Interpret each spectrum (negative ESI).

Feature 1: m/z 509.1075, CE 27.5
96.9600;0.07
109.0296;0.45 (C6H5O2-)
135.0453;1.00 (C8H7O2-)
143.0504;0.09 (C10H7O-)
149.0609;0.59 (C9H9O2-)
161.0247;0.08 (C9H5O3-)
161.0608;0.27 (C10H9O2-)
163.0762;0.05 (C10H11O2-)
171.0452;0.08 (C11H7O2-)
174.0325;0.10
177.0559;0.11 (C10H9O3-)
179.0347;0.10 (C9H7O4-)
189.0558;0.81 (C11H9O3-)
207.0664;0.70 (C11H11O4-)
221.0456;0.15 (C11H9O5-)
231.0662;0.06 (C13H11O4-)
235.0604;0.07 (C12H11O5-)
311.0773;0.09 (C14H15O8- (C6H11ClO5 lost))
369.1196;0.05 (C17H21O9- (C3H5ClO4 lost))
401.1099;0.08 (C17H21O11- (C3H5ClO2 lost))
413.1094;0.39 (C18H21O11- (C2H5ClO2 lost))
473.1309;0.32 (C20H25O13- (HCl lost))
Annotation: Ion C20H26ClO13-, likely [M+Cl]- of C20H26O13; structure open. Estimated probability 0.86.

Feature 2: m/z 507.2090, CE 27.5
59.0139;1.00 (C2H3O2-)
181.0509;0.46 (C9H9O4-)
196.0744;0.48 (C10H12O4-•)
211.0981;0.66 (C11H15O4-)
Annotation: Ion C22H35O13-, likely [M+CH3COO]- of C20H32O11; structure open. Estimated probability 0.80.
Chance of each structure for C20H32O11 [M+CH3COO]-: COc1cc(OC(CO)COC2OC(CO)C(O)C(O)C2O)c(OC)cc1CCCO: 0.27; COc1cc(CCCO)cc(OC)c1OC(CO)COC1OC(CO)C(O)C(O)C1O (in silico): 0.11; none of these: 0.62

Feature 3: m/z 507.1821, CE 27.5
93.0349;0.11 (C6H5O-)
108.0220;0.05 (C6H4O2-•)
109.0297;0.07 (C6H5O2-)
119.0503;0.30 (C8H7O-)
121.0298;0.05 (C7H5O2-)
123.0456;0.07 (C7H7O2-)
132.0215;0.03
133.0297;0.23 (C8H5O2-)
210.0695;0.09 (C14H10O2-•)
237.0562;0.10 (C15H9O3-)
238.0636;0.16 (C15H10O3-•)
239.0717;0.10 (C15H11O3-)
251.0724;0.09 (C16H11O3-)
253.0874;0.38 (C16H13O3-)
265.0511;0.08 (C16H9O4-)
267.0675;0.05 (C16H11O4-)
277.0875;0.25 (C18H13O3-)
279.0667;0.06 (C17H11O4-)
281.0822;0.17 (C17H13O4-)
385.1101;0.05 (C24H17O5- (C8H10O lost))
387.1270;0.13
507.1827;1.00 (precursor)
Annotation: Best ion formula, uncertain: C32H27O6-. Estimated probability 0.64.

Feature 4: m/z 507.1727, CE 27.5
59.0140;0.09 (C2H3O2-)
96.9601;0.24
148.0167;0.05
153.0557;0.09 (C8H9O3-)
163.0406;0.09 (C9H7O3-)
166.0273;0.58 (C8H6O4-•)
181.0509;1.00 (C9H9O4-)
211.0617;0.13 (C10H11O5-)
299.1138;0.04 (C14H19O7-)
Annotation: Best ion formula, uncertain: C21H31O14-. Estimated probability 0.75.

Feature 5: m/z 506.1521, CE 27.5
108.0218;0.11 (C6H4O2-•)
138.0198;1.00 (C6H4NO3-)
Annotation: Tentatively CC1OC(OC2C(Oc3ccc([N+](=O)[O-])cc3)OC(CO)C(O)C2O)C(O)C(O)C1O or a related isomer (C18H25NO12, [M+CH3COO]-). Estimated probability 0.50.
Chance of each structure for C18H25NO12 [M+CH3COO]-: CC1OC(OC2C(Oc3ccc([N+](=O)[O-])cc3)OC(CO)C(O)C2O)C(O)C(O)C1O: 0.38; none of these: 0.62

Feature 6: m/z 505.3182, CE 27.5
57.0347;0.12 (C3H5O-)
59.0140;0.09 (C2H3O2-)
109.0660;0.83 (C7H9O-)
313.2532;0.06 (C22H33O- (C7H12O6 lost))
341.2849;0.10 (C24H37O- (C5H8O6 lost))
389.3073;0.11 (C25H41O3- (C4H4O4 lost))
443.3177;0.10 (C28H43O4- (CH2O3 lost))
461.3293;0.44 (C28H45O5- (CO2 lost))
505.3174;1.00 (precursor)
Annotation: Ion C29H45O7-, likely [M-H]- of C29H46O7; structure open. Estimated probability 0.77.

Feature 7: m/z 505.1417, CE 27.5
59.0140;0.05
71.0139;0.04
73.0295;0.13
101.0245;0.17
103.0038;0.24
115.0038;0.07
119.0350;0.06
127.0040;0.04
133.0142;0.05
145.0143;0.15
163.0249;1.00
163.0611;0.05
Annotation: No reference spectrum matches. Tentative formulas, best first: C28H26O7P- (score 0.30, explains 100%); C18H25N4O13- (score 0.16, explains 100%). Fragments with one fitting formula: 115.0038 C4H3O4-, 103.0038 C3H3O4-, 101.0245 C4H5O3-, 73.0295 C3H5O2-.

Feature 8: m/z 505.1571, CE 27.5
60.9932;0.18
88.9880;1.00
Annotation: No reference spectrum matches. Tentative formulas, best first: C21H29O14- (score 0.68, explains 94%); C32H26O4P- (score 0.09, explains 94%). If C21H29O14-: assigned ions: 88.9880 C2HO4-, 60.9932 CHO3-.

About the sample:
Organism listed for the study: Cercis glabra
Mass spectrometer: Q Exactive
Dataset: Reference metabolome of Cercis glabra, several tissues, redundant spectra removed
